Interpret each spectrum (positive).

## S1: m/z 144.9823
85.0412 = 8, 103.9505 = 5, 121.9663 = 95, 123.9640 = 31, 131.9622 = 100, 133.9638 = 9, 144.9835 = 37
Reads as inorganic or metal-containing ion. Confidence 0.80. tR 582 s.

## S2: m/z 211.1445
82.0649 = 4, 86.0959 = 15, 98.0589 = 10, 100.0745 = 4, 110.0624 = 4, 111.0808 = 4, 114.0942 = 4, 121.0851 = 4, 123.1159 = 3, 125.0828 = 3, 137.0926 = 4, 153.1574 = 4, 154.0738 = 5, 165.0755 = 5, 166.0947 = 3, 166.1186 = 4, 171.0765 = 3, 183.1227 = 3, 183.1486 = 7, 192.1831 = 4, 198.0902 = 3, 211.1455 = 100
Mass differences fit CO to 183.1486. Fragments with one fitting formula: 123.1159 C9H15+, 111.0808 C7H11O+, 86.0959 C5H12N+, 82.0649 C5H8N+. Formula candidates: C11H19N2O2+ 0.24. tR 550 s.

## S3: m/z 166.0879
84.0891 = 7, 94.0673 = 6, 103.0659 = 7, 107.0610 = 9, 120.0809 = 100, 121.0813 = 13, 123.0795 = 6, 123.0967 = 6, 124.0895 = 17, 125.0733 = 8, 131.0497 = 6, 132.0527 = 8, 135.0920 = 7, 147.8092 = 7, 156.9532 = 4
Mass differences fit CH2O2 to 120.0809. Fragments with one fitting formula: 120.0809 C8H10N+. tR 502 s.

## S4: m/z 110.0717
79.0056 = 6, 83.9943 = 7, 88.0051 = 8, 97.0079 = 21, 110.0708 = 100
Best ion formula, uncertain: C5H8N3+. tR 593 s.

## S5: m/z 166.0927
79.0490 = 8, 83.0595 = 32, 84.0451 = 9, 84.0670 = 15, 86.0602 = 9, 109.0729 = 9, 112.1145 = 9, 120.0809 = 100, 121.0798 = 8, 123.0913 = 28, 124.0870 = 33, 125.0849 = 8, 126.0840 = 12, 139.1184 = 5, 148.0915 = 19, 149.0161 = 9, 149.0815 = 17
No confident match or formula. tR 534 s.

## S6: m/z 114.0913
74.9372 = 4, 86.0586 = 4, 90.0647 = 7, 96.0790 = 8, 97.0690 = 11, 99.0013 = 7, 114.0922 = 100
Likely formula C6H11NO ([M+H]+, ion C6H12NO+). tR 560 s.

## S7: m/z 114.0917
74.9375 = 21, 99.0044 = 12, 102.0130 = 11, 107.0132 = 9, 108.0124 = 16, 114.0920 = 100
Best ion formula, uncertain: C6H12NO+. tR 522 s.

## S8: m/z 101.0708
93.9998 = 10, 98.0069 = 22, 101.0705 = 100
Best ion formula, uncertain: C4H9N2O+. tR 563 s.

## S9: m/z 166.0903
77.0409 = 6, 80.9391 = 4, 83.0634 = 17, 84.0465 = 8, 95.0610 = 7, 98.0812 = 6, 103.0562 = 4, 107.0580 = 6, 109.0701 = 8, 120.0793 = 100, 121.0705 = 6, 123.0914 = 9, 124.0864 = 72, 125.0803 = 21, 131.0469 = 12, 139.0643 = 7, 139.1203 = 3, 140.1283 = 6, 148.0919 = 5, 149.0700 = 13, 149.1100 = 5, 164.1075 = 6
No annotation. tR 570 s.

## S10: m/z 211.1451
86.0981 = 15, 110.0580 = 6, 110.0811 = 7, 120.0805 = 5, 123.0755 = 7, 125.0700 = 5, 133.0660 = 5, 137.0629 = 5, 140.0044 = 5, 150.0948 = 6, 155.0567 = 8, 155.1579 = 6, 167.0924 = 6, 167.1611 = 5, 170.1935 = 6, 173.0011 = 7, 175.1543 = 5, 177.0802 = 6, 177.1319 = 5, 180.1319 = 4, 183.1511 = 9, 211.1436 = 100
The ion is C11H19N2O2+. This scan alone may not settle the call. tR 583 s.

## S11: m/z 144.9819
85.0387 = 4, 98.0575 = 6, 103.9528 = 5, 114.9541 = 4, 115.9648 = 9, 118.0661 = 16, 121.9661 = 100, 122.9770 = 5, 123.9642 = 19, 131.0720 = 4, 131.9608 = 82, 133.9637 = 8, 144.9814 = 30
Reads as inorganic or metal-containing ion. Confidence 0.80. tR 550 s.

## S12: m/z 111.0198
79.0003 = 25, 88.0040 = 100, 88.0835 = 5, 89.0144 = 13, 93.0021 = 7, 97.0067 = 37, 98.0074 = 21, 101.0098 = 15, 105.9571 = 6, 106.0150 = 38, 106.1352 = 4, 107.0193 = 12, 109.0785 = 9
Best ion formula, uncertain: C2H8O3P+. This scan alone may not settle the call. Much of the strong signal is not assigned to this ion. tR 527 s.

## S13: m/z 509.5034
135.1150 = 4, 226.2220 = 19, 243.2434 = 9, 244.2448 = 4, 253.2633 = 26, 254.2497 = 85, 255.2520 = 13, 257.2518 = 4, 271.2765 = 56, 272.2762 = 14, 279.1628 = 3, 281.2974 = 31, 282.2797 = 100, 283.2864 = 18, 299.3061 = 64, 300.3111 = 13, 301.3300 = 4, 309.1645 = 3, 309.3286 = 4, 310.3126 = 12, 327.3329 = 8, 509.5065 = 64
The ion is C32H65N2O2+. This scan alone may not settle the call. tR 558 s.

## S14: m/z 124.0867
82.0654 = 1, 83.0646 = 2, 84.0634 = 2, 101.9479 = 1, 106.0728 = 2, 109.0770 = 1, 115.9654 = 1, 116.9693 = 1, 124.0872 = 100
Likely formula C6H9N3 ([M+H]+, ion C6H10N3+). tR 506 s.

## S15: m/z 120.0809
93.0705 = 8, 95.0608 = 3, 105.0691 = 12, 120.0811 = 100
The ion is C8H10N+. tR 588 s.

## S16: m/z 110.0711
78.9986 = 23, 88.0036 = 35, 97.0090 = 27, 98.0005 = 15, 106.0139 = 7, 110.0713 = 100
Likely formula C5H7N3 ([M+H]+, ion C5H8N3+). tR 535 s.

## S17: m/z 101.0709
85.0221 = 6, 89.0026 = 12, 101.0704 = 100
Best ion formula, uncertain: C4H9N2O+. This scan alone may not settle the call. tR 533 s.

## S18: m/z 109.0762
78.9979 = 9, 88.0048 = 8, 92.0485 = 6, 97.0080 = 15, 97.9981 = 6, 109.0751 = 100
Likely formula C6H8N2 ([M+H]+, ion C6H9N2+). tR 564 s.

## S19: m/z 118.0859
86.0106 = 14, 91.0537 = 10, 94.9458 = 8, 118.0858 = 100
The ion is C5H12NO2+. tR 505 s.

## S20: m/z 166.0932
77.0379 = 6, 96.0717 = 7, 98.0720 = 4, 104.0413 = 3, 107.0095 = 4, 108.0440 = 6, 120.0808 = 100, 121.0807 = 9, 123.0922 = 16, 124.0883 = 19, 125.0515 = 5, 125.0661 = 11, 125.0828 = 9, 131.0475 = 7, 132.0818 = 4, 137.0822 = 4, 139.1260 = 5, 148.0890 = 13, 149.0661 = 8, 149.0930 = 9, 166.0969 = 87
Unassigned. tR 568 s.

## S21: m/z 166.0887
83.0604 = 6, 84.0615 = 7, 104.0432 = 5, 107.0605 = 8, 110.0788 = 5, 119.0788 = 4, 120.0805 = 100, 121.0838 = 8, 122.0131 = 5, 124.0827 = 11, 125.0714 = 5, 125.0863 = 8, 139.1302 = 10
Unassigned. tR 539 s.

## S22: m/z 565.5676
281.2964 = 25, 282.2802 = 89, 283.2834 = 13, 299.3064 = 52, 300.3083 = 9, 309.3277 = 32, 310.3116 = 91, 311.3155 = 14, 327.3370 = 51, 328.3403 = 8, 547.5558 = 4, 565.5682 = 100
Likely N-[2-(hexadecanoylamino)ethyl]octadecanamide, CCCCCCCCCCCCCCCCCC(=O)NCCNC(=O)CCCCCCCCCCCCCCC or a close isomer (C36H72N2O2, [M+H]+). Class: Fatty Acyls. Confidence 0.73. tR 573 s.
Candidates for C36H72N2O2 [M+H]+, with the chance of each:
0.73 N-[2-(hexadecanoylamino)ethyl]octadecanamide, CCCCCCCCCCCCCCCCCC(=O)NCCNC(=O)CCCCCCCCCCCCCCC
0.27 something else
Fragment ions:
565.5682 precursor
327.3370 C20H43N2O+
310.3116 C20H40NO+
299.3064 C18H39N2O+
282.2802 C18H36NO+

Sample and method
Source given for the study: Homo sapiens
Acquired on: maXis
Material: culture supernatant
Strain: Bacteroides ovatus 3 8 47FAA
Extract: SPE, 100% methanol elution
Method: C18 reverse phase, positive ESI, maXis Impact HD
Setting: anaerobic
Medium: tryptic soy broth
Data set: HMP cultures full set
Accession: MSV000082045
